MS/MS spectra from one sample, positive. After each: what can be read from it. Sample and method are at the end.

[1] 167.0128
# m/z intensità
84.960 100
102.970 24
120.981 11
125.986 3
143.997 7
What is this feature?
Likely inorganic or metal-containing ion. (p = 0.80). It comes off at 139 s.

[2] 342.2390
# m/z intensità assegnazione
70.065 20 C4H8N+
72.081 5 C4H10N+
86.096 100 C5H12N+
87.044 7 C4H7O2+
87.100 3
116.071 90 C5H10NO2+
199.180 51 C11H23N2O+ (C6H9NO3 lost)
200.184 2
227.175 17 C12H23N2O2+ (C5H9NO2 lost)
229.154 3
What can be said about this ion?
[M+H]+ of C17H31N3O4; a weak lead is Ile-Ile-Pro, CCC(C)C(N)C(=O)NC(C(=O)N1CCCC1C(=O)O)C(C)CC or something close to it. (p = 0.53). It comes off at 109 s.
Ranked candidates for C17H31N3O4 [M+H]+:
- Ile-Ile-Pro, CCC(C)C(N)C(=O)NC(C(=O)N1CCCC1C(=O)O)C(C)CC: 25%
- Ile-Leu-Pro, CCC(C)C(N)C(=O)NC(CC(C)C)C(=O)N1CCCC1C(=O)O: 8%
- Leu-Ile-Pro, CCC(C)C(NC(=O)C(N)CC(C)C)C(=O)N1CCCC1C(=O)O: 5%
- Leu-Leu-Pro, CC(C)CC(N)C(=O)NC(CC(C)C)C(=O)N1CCCC1C(=O)O: 5%
- not listed: 57%

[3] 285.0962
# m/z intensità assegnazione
89.060 10 C4H9O2+ (C9H8O5 lost)
149.060 48 C9H9O2+ (C4H8O5 lost)
151.039 10 C8H7O3+ (C5H10O4 lost)
165.055 56 C9H9O3+ (C4H8O4 lost)
177.055 22 C10H9O3+ (C3H8O4 lost)
183.065 18 C9H11O4+ (C4H6O3 lost)
207.065 17 C11H11O4+ (C2H6O3 lost)
211.060 49 C10H11O5+ (C3H6O2 lost)
225.076 50 C11H13O5+ (C2H4O2 lost)
253.070 100 C12H13O6+ (CH4O lost)
What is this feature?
C13H17O7+; most likely C13H16O7 as [M+H]+. No structure assigned. (p = 0.85). It comes off at 138 s.

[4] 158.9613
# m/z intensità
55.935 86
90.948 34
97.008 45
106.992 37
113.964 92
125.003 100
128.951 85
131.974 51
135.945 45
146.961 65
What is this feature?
Likely inorganic or metal-containing ion. (p = 0.80). It comes off at 76 s.

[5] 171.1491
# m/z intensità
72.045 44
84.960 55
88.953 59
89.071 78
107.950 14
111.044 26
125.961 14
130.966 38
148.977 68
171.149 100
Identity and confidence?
C9H19N2O+; most likely C9H18N2O as [M+H]+. No structure assigned. Some main peaks are unassigned, so the spectrum may be mixed. It comes off at 76 s.

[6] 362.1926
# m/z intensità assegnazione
74.060 24 C3H8NO+
86.097 60 C5H12N+
116.071 25 C5H10NO2+
140.071 19 C7H10NO2+
162.076 76 C6H12NO4+
173.129 100 C8H17N2O2+ (C7H11NO5 lost)
203.103 53 C8H15N2O4+ (C7H13NO3 lost)
231.098 40 C9H15N2O5+ (C6H13NO2 lost)
236.149 72 C10H22NO5+ (C5H6N2O2 lost)
344.210 24
Which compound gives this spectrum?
Ion formula probably C15H28N3O7+. (p = 0.61). It comes off at 72 s.

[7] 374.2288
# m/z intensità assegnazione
70.065 4
86.096 100 C5H12N+
87.100 2
148.060 10 C5H10NO4+
199.180 37 C11H23N2O+ (C6H9NO5 lost)
200.184 3
227.175 17 C12H23N2O2+ (C5H9NO4 lost)
261.144 12 C11H21N2O5+ (C6H11NO lost)
Identity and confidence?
[M+H]+ of C17H31N3O6; a weak lead is Ile-Ile-Glu, CCC(C)C(N)C(=O)NC(C(=O)NC(CCC(=O)O)C(=O)O)C(C)CC or something close to it. (p = 0.51). It comes off at 84 s.
Ranked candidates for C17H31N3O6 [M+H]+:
- Ile-Ile-Glu, CCC(C)C(N)C(=O)NC(C(=O)NC(CCC(=O)O)C(=O)O)C(C)CC: 16%
- Leu-Leu-Glu, CC(C)CC(N)C(=O)NC(CC(C)C)C(=O)NC(CCC(=O)O)C(=O)O: 10%
- Ile-Leu-Glu, CCC(C)C(N)C(=O)NC(CC(C)C)C(=O)NC(CCC(=O)O)C(=O)O: 7%
- Leu-Ile-Glu, CCC(C)C(NC(=O)C(N)CC(C)C)C(=O)NC(CCC(=O)O)C(=O)O: 5%
- not listed: 62%

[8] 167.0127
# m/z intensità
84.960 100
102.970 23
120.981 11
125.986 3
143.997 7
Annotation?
Likely inorganic or metal-containing ion. (p = 0.80). It comes off at 128 s.

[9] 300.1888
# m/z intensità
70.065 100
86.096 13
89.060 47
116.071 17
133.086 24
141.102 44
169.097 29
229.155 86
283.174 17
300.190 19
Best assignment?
Low-mass fragments fit 116.071 C5H10NO2+, 89.060 C4H9O2+, 86.096 C5H12N+, 70.065 C4H8N+. It comes off at 76 s.

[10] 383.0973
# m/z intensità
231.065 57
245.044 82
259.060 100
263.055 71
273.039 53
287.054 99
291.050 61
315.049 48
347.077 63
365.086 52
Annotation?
Formula candidates: C18H15N4O6+ (score 0.30, explains 100%). Neutral losses: H2O to 365.086, 2 H2O to 347.077. It comes off at 116 s.

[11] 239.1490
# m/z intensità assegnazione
73.029 9 C3H5O2+ (C7H18O4 lost)
87.044 2
89.060 100 C4H9O2+ (C6H14O4 lost)
133.086 39 C6H13O3+ (C4H10O3 lost)
179.070 3
180.065 3
195.123 10 C8H19O5+ (C2H4O lost)
216.993 3
217.039 13
239.149 7 C10H23O6+ (precursor)
What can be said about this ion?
Likely pentaethylene glycol, OCCOCCOCCOCCOCCO or a close isomer (C10H22O6, [M+H]+). (p = 0.79). It comes off at 93 s.
Ranked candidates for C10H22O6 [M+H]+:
- pentaethylene glycol, OCCOCCOCCOCCOCCO: 42%
- not listed: 58%

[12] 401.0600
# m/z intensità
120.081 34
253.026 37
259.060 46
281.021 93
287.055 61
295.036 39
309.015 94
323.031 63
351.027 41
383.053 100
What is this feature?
Likely metal adduct ion. (p = 0.56). It comes off at 133 s.

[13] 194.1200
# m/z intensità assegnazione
58.066 17 C3H8N+ (C8H8O2 lost)
87.044 2
89.060 13
107.049 2 C7H7O+ (C4H9NO lost)
117.055 1
133.086 3
135.044 50 C8H7O2+ (C3H9N lost)
136.047 2
170.973 2
194.118 100 C11H16NO2+ (precursor)
Best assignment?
C11H16NO2+; most likely C11H15NO2 as [M+H]+. No structure assigned. (p = 0.84). It comes off at 79 s.
Ranked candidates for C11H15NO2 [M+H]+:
- Butyl 4-aminobenzoate, CCCCOC(=O)c1ccc(N)cc1: 20%
- pentyl pyridine-4-carboxylate, CCCCCOC(=O)c1ccncc1: 4%
- not listed: 76%

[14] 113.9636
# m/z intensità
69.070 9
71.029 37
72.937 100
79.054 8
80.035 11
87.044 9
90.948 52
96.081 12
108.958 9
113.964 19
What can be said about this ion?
Probably not a sample metabolite as such: iron adduct ion, FeC2H4NO+. (p = 0.97). It comes off at 76 s.

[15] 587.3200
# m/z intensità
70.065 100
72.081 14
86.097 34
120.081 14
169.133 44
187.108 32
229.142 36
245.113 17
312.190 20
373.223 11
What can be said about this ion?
Low-mass fragments fit 120.081 C8H10N+, 86.097 C5H12N+, 72.081 C4H10N+, 70.065 C4H8N+. It comes off at 122 s.

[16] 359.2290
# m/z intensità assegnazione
70.065 100 C4H8N+
72.081 47 C4H10N+
86.097 86 C5H12N+
116.071 18 C5H10NO2+
126.091 19 C7H12NO+
132.102 27 C6H14NO2+
183.113 22 C9H15N2O2+ (C7H16N2O3 lost)
185.165 39 C10H21N2O+ (C6H10N2O4 lost)
245.113 68 C10H17N2O5+ (C6H14N2 lost)
359.232 19 C16H31N4O5+ (precursor)
Annotation?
C16H31N4O5+; most likely C16H30N4O5 as [M+H]+. No structure assigned. This scan alone may not settle the call. (p = 0.88). It comes off at 97 s.
Ranked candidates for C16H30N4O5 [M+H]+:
- Gln-Val-Leu, CC(C)CC(NC(=O)C(NC(=O)C(N)CCC(N)=O)C(C)C)C(=O)O: 14%
- Gln-Val-Ile, CCC(C)C(NC(=O)C(NC(=O)C(N)CCC(N)=O)C(C)C)C(=O)O: 8%
- Gln-Leu-Val, CC(C)CC(NC(=O)C(N)CCC(N)=O)C(=O)NC(C(=O)O)C(C)C: 4%
- not listed: 74%

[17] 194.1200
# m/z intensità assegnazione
58.066 17 C3H8N+ (C8H8O2 lost)
59.050 3 C3H7O+ (C8H9NO lost)
87.044 2
89.060 14
107.049 2
133.086 3
135.044 52 C8H7O2+ (C3H9N lost)
149.023 3
170.973 2
194.117 100 C11H16NO2+ (precursor)
Which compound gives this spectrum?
C11H16NO2+; most likely C11H15NO2 as [M+H]+. No structure assigned. (p = 0.83). It comes off at 112 s.
Ranked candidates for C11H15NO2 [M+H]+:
- Butyl 4-aminobenzoate, CCCCOC(=O)c1ccc(N)cc1: 20%
- pentyl pyridine-4-carboxylate, CCCCCOC(=O)c1ccncc1: 4%
- not listed: 76%

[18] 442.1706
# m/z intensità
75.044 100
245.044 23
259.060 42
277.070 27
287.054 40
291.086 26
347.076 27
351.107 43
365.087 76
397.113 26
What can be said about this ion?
Neutral losses: C2H7N to 397.113, C3H9NO2 to 351.107. Low-mass fragments fit 75.044 C3H7O2+. It comes off at 123 s.

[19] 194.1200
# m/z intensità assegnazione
58.066 16 C3H8N+ (C8H8O2 lost)
59.050 2
89.060 13
107.049 2
133.086 3
135.044 53 C8H7O2+ (C3H9N lost)
136.048 2
167.070 2
194.118 100 C11H16NO2+ (precursor)
What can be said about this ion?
C11H16NO2+; most likely C11H15NO2 as [M+H]+. No structure assigned. (p = 0.83). It comes off at 90 s.
Ranked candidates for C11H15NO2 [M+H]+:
- Butyl 4-aminobenzoate, CCCCOC(=O)c1ccc(N)cc1: 20%
- pentyl pyridine-4-carboxylate, CCCCCOC(=O)c1ccncc1: 4%
- not listed: 76%

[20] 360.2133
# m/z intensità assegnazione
70.065 100 C4H8N+
72.081 44 C4H10N+
86.096 44 C5H12N+
102.055 11 C4H8NO2+
116.070 13 C5H10NO2+
176.092 21 C7H14NO4+ (C9H16N2O2 lost)
201.124 24 C9H17N2O3+ (C7H13NO3 lost)
217.134 12 C13H17N2O+ (C3H13NO5 lost)
229.118 20 C10H17N2O4+ (C6H13NO2 lost)
263.139 47 C14H19N2O3+ (C2H11NO3 lost)
What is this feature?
C16H30N3O6+; most likely C16H29N3O6 as [M+H]+. No structure assigned. (p = 0.82). It comes off at 109 s.

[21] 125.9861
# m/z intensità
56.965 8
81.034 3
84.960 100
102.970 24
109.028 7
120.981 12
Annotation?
Probably not a sample metabolite as such: calcium adduct ion, CaC3H4NO2+. (p = 0.65). It comes off at 129 s.

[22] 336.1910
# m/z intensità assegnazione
72.081 75 C4H10N+
120.081 26 C8H10N+
143.118 100 C7H15N2O+ (C10H11NO3 lost)
144.122 3
166.086 28 C9H12NO2+ (C8H14N2O2 lost)
171.113 38 C8H15N2O2+ (C9H11NO2 lost)
231.065 3
237.123 5 C12H17N2O3+ (C5H9NO lost)
Which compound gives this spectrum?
[M+H]+ of C17H25N3O4; a weak lead is Ala-Val-Phe, CC(N)C(=O)NC(C(=O)NC(Cc1ccccc1)C(=O)O)C(C)C or something close to it. Likely class: Polypeptides. (p = 0.53). It comes off at 112 s.
Ranked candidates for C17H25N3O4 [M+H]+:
- Ala-Val-Phe, CC(N)C(=O)NC(C(=O)NC(Cc1ccccc1)C(=O)O)C(C)C: 25%
- Val-Ala-Phe, CC(NC(=O)C(N)C(C)C)C(=O)NC(Cc1ccccc1)C(=O)O: 7%
- not listed: 68%

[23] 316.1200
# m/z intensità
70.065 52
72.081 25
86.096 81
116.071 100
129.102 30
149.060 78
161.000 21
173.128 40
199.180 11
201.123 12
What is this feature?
Low-mass fragments fit 116.071 C5H10NO2+, 86.096 C5H12N+, 72.081 C4H10N+, 70.065 C4H8N+. It comes off at 95 s.

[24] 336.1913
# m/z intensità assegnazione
70.065 20 C4H8N+
72.081 9 C4H10N+
86.097 87 C5H12N+
120.081 100 C8H10N+
136.062 12
187.108 7 C8H15N2O3+ (C9H11NO lost)
202.086 5 C12H12NO2+ (C5H14N2O2 lost)
233.165 66 C14H21N2O+ (C3H5NO3 lost)
261.161 9 C15H21N2O2+ (C2H5NO2 lost)
336.195 19 C17H26N3O4+ (precursor)
Annotation?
[M+H]+ of C17H25N3O4; a weak lead is Phe-Leu-Gly, CC(C)CC(NC(=O)C(N)Cc1ccccc1)C(=O)NCC(=O)O or something close to it. (p = 0.52). It comes off at 99 s.

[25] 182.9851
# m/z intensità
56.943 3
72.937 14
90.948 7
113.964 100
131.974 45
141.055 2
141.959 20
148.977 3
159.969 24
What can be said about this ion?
Likely inorganic or metal-containing ion. (p = 0.80). It comes off at 89 s.

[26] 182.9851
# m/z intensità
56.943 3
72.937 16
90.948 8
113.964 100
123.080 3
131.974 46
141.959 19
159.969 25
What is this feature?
Likely inorganic or metal-containing ion. (p = 0.80). It comes off at 100 s.

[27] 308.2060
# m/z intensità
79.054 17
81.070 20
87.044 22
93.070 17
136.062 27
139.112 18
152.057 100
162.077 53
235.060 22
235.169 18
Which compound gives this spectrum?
Ion formula probably C14H30NO6+. This ion alone may not settle the call. It comes off at 130 s.

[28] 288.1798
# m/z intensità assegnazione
72.081 10 C4H10N+
84.081 45 C5H10N+
86.096 100 C5H12N+
90.055 23 C3H8NO2+ (C11H18O3 lost)
116.071 35 C5H10NO2+ (C9H16O3 lost)
128.108 11 C7H14NO+ (C7H12O4 lost)
132.102 11 C6H14NO2+ (C8H12O3 lost)
134.082 31 C5H12NO3+ (C9H14O2 lost)
172.098 25 C8H14NO3+ (C6H12O2 lost)
228.037 12
What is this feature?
Ion formula probably C14H26NO5+. (p = 0.70). It comes off at 120 s.

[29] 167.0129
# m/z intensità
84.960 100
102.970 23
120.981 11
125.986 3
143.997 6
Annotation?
Likely inorganic or metal-containing ion. (p = 0.80). It comes off at 82 s.

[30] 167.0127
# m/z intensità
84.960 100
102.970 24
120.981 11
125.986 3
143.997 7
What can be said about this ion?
Likely inorganic or metal-containing ion. (p = 0.80). It comes off at 104 s.

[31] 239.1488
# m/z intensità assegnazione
73.029 11 C3H5O2+ (C7H18O4 lost)
84.960 2
87.045 5 C4H7O2+ (C6H16O4 lost)
89.060 100 C4H9O2+ (piece *CCOCCO)
133.086 36 C6H13O3+ (piece *CCOCCOCCO)
171.030 3
177.113 4
195.123 10 C8H19O5+ (C2H4O lost)
223.024 3
239.151 6 C10H23O6+ (precursor)
Identity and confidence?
[M+H]+ of C10H22O6, probably pentaethylene glycol, OCCOCCOCCOCCOCCO. Likely class: Organooxygen compounds. (p = 0.87). It comes off at 79 s.
Ranked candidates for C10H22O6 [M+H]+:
- pentaethylene glycol, OCCOCCOCCOCCOCCO: 87%
- not listed: 13%

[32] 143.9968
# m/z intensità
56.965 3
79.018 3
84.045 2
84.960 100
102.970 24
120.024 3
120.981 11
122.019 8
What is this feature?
Likely inorganic or metal-containing ion. (p = 0.80). It comes off at 72 s.

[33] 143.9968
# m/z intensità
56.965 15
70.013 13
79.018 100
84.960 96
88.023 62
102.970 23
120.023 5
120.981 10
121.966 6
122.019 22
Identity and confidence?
Likely inorganic or metal-containing ion. This scan alone may not settle the call. (p = 0.78). It comes off at 121 s.

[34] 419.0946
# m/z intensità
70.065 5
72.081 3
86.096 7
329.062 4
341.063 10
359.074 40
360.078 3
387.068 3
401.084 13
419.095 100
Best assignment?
Formula candidates: C15H19N2O12+ (score 0.24, explains 91%). Neutral losses: H2O to 401.084, C2H4O2 to 359.074. Low-mass fragments fit 86.096 C5H12N+, 72.081 C4H10N+, 70.065 C4H8N+. It comes off at 113 s.

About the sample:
Source given for the study: environmental samples
Mass spectrometer: Q Exactive
Preparation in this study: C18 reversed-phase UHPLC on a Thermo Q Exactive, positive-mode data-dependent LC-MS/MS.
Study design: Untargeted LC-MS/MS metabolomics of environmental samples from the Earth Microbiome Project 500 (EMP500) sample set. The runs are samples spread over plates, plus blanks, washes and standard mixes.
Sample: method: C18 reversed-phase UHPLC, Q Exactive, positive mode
Study: EMP 500 Metabolomics
Tags: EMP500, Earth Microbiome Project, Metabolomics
